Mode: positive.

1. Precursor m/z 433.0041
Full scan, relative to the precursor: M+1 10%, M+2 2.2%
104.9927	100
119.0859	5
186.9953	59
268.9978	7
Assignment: Likely salt cluster ion: C10H15O10Na6+. Retention time: 0.5 min.

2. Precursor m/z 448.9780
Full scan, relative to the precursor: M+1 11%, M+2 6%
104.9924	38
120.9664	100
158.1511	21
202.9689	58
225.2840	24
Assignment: Reads as inorganic or metal-containing ion. A better scan would help confirm this. Retention time: 0.5 min.

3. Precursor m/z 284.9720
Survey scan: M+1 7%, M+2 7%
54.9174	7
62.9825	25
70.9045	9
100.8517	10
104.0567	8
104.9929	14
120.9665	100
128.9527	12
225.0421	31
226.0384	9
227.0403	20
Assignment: Likely salt cluster ion: C4H9O8PNa3+. Retention time: 0.5 min.

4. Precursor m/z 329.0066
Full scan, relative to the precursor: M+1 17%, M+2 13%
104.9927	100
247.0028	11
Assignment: Candidate ion formulas, none certain: C11H9N2O8S+, score 0.19. Retention time: 0.6 min.

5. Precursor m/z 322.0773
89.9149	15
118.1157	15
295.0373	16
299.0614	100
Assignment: Reads as siloxane background ion. A better scan would help confirm this. Retention time: 0.6 min.

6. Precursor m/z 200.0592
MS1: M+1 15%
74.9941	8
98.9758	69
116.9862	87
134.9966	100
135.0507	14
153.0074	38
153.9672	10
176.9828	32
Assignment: Likely calcium adduct ion: CaC8H13N2Na+. Retention time: 0.5 min.

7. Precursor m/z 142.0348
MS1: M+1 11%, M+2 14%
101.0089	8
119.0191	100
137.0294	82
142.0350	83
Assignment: Likely magnesium adduct ion: MgC4H8NO3+. Retention time: 0.6 min.

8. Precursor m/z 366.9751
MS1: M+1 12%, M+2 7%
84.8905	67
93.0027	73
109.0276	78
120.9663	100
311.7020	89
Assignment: Reads as inorganic or metal-containing ion. Retention time: 0.5 min.

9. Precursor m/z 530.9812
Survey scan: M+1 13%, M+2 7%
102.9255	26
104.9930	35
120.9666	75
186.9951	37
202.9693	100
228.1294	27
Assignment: Likely salt cluster ion: C12H18O12Na6K+. Retention time: 0.5 min.

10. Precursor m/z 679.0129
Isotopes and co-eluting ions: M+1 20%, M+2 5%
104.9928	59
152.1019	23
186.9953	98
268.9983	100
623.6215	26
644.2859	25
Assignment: Likely salt cluster ion: C16H24O16Na9+. Retention time: 0.6 min.

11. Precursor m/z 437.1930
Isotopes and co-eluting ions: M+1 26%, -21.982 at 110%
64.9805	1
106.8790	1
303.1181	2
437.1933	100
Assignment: Ion formula C24H30NaO6+; adduct and structure open. A better scan would help confirm this. Retention time: 0.6 min.

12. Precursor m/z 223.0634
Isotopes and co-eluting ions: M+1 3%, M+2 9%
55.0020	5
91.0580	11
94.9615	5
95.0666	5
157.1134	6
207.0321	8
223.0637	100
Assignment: Reads as siloxane background ion. A better scan would help confirm this. Retention time: 0.6 min.

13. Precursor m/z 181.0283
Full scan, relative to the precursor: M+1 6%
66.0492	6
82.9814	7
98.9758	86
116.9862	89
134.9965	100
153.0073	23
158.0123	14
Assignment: Likely calcium adduct ion: CaC6H9N2O2+. Retention time: 0.6 min.

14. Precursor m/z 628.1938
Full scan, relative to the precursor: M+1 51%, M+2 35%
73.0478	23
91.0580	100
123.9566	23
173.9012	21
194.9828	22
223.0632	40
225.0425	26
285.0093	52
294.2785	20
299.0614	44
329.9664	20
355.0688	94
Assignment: Reads as siloxane background ion. Retention time: 0.5 min.

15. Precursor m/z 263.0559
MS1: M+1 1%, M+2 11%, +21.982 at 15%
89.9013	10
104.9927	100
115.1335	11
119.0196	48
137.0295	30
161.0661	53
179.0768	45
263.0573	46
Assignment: Reads as inorganic or metal-containing ion. A better scan would help confirm this. Retention time: 0.6 min.

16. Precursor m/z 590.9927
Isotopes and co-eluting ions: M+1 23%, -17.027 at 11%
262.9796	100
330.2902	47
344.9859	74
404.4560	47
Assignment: Reads as inorganic or metal-containing ion. A better scan would help confirm this. Retention time: 0.6 min.

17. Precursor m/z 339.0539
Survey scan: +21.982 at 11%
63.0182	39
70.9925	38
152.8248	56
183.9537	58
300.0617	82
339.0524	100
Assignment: Reads as inorganic or metal-containing ion. A better scan would help confirm this. Retention time: 0.5 min.

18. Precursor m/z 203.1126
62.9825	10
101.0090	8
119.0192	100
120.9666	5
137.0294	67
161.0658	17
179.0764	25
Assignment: Likely magnesium adduct ion: MgC8H19O4+. The spectrum may be mixed. Retention time: 0.6 min.

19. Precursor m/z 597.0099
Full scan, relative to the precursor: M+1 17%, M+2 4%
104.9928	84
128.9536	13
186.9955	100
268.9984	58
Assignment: Likely salt cluster ion: C14H21O14Na8+. Retention time: 0.5 min.

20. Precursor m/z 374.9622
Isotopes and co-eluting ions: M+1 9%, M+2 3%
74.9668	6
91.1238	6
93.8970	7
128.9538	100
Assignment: Reads as inorganic or metal-containing ion. Retention time: 0.6 min.

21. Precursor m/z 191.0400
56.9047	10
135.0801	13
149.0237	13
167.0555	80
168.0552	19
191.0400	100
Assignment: Reads as siloxane background ion. The spectrum may be mixed. Retention time: 0.5 min.

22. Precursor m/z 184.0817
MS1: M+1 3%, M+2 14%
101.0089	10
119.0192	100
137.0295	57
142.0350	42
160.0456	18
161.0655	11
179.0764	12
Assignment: Likely magnesium adduct ion: MgC7H14NO3+. Retention time: 0.6 min.

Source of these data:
Sample origin: Homo sapiens
Acquired on: Thermo Scientific Q Exactive Orbitrap
Study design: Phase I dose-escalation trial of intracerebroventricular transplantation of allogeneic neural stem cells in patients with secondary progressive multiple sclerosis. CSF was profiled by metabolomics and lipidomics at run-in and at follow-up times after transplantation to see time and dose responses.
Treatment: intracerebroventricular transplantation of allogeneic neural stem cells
Method: lipidomics positive mode
Material: cerebrospinal fluid
Time: run-in start (before transplantation)
Clinical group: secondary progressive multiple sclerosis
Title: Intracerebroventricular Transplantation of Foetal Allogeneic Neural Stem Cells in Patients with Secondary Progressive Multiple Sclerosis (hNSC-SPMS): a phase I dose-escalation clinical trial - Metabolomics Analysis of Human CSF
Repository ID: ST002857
